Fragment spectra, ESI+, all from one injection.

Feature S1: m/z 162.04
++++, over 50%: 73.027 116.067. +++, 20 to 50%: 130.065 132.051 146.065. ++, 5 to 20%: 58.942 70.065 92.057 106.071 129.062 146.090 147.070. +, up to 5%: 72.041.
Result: Not annotated. It comes off at 14.2 min.

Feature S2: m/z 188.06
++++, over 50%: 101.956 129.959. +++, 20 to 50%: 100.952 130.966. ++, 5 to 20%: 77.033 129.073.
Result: Likely inorganic or metal-containing ion. This scan alone may not settle the call. It comes off at 14.2 min.

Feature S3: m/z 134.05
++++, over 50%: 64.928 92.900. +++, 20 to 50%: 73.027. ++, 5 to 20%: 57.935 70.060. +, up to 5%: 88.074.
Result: Likely inorganic or metal-containing ion. This scan alone may not settle the call. It comes off at 14.2 min.

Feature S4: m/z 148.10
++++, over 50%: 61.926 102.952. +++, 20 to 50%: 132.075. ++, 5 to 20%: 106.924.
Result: Likely inorganic or metal-containing ion. This scan alone may not settle the call. It comes off at 14.2 min.

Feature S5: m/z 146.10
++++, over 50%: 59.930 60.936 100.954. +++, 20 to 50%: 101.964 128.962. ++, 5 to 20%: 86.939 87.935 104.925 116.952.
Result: Likely inorganic or metal-containing ion. It comes off at 14.2 min.

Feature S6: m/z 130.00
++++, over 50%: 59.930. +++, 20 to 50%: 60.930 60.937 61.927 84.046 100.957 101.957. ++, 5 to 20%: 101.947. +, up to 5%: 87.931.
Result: Likely inorganic or metal-containing ion. It comes off at 14.2 min.

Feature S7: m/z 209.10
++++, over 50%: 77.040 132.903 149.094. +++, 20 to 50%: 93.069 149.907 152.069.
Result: Likely inorganic or metal-containing ion. This scan alone may not settle the call. It comes off at 14.2 min.

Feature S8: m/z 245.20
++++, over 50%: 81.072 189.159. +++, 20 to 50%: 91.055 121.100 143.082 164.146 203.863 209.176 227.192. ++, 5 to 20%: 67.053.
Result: Likely inorganic or metal-containing ion. This scan alone may not settle the call. It comes off at 14.2 min.

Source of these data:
Sample origin: Mus musculus
Instrument: ABI Sciex 5600 TripleTOF
Treatment: none (chow diet)
Genotype: wild type
Material: serum
Sample: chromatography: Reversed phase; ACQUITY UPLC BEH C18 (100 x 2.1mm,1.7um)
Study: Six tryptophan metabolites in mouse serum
